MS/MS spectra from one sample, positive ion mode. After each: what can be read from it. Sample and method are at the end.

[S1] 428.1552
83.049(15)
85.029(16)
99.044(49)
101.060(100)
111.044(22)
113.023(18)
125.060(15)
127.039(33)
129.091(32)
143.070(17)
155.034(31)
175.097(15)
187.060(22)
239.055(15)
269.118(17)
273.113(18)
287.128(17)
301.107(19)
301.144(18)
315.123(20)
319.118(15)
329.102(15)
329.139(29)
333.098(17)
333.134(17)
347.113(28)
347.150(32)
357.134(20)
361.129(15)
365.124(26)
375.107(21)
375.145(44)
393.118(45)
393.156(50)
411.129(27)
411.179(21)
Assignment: Ion C19H26NO10+, likely [M+NH4]+ of C19H22O10; structure open. Confidence 0.86. tR 252 s.
Peaks:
411.129: C19H23O10+ (loss of NH3)
393.118: C19H21O9+ (loss of H2O + NH3)
365.124: C18H21O8+ (loss of CH5NO2)
347.113: C18H19O7+ (loss of CH7NO3)
333.134: C18H21O6+ (loss of CH5NO4)
333.098: C17H17O7+ (loss of C2H9NO3)
329.102: C18H17O6+ (loss of CH9NO4)
319.118: C17H19O6+ (loss of C2H7NO4)
315.123: C18H19O5+ (loss of CH7NO5)
301.144: C18H21O4+ (loss of CH5NO6)
301.107: C17H17O5+ (loss of C2H9NO5)
287.128: C17H19O4+ (loss of C2H7NO6)
273.113: C16H17O4+ (loss of C3H9NO6)
269.118: C17H17O3+ (loss of C2H9NO7)
239.055: C11H11O6+ (loss of C8H15NO4)
187.060: C8H11O5+
175.097: C8H15O4+
155.034: C7H7O4+
143.070: C7H11O3+
129.091: C7H13O2+
127.039: C6H7O3+
125.060: C7H9O2+
113.023: C5H5O3+
111.044: C6H7O2+
101.060: C5H9O2+
99.044: C5H7O2+
85.029: C4H5O2+
83.049: C5H7O+

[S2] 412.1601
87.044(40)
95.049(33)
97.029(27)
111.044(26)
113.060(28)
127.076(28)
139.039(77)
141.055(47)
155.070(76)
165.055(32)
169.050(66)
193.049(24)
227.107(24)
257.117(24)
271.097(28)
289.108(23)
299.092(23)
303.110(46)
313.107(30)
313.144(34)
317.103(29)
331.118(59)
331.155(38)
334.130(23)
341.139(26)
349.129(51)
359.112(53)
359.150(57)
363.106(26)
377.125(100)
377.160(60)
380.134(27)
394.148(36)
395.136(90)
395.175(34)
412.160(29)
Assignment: Ion formula C19H26NO9+; adduct and structure open. Confidence 0.95. tR 258 s.
Peaks:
412.160: C19H26NO9+ precursor
380.134: C18H22NO8+ (loss of CH4O)
359.112: C19H19O7+ (loss of 2 H2O + NH3)
349.129: C18H21O7+ (loss of CH5NO2)
334.130: C17H20NO6+ (loss of C2H6O3)
331.118: C18H19O6+ (loss of CH7NO3)
317.103: C17H17O6+ (loss of C2H9NO3)
313.107: C18H17O5+ (loss of CH9NO4)
303.110: C16H17NO5+•
299.092: C17H15O5+ (loss of C2H11NO4)
289.108: C16H17O5+ (loss of C3H9NO4)
271.097: C16H15O4+ (loss of C3H11NO5)
257.117: C16H17O3+ (loss of C3H9NO6)
227.107: C15H15O2+ (loss of C4H11NO7)
193.049: C10H9O4+
169.050: C8H9O4+
165.055: C9H9O3+
155.070: C8H11O3+
141.055: C7H9O3+
139.039: C7H7O3+
127.076: C7H11O2+
113.060: C6H9O2+
111.044: C6H7O2+
97.029: C5H5O2+
95.049: C6H7O+
87.044: C4H7O2+

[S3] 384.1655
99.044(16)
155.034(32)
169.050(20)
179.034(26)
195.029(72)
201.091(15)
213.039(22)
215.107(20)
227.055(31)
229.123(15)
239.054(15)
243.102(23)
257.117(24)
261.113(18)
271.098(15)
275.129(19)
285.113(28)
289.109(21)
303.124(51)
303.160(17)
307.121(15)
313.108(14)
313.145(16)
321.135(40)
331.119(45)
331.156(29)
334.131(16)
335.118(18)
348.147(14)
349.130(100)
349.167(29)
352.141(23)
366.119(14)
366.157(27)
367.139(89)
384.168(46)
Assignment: Ion C18H26NO8+, likely [M+NH4]+ of C18H22O8; structure open. tR 251 s.

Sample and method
Source given for the study: environmental samples
Mass spectrometer: Q Exactive
Study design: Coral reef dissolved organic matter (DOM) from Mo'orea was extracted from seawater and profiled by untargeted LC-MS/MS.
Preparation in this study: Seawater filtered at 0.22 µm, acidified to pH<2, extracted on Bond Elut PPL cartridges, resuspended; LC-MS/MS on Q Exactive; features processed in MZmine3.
Method: Q Exactive LC-MS/MS, PPL extract
Setting: coral reef, Mo'orea
Material: seawater DOM (PPL extract)
Dataset: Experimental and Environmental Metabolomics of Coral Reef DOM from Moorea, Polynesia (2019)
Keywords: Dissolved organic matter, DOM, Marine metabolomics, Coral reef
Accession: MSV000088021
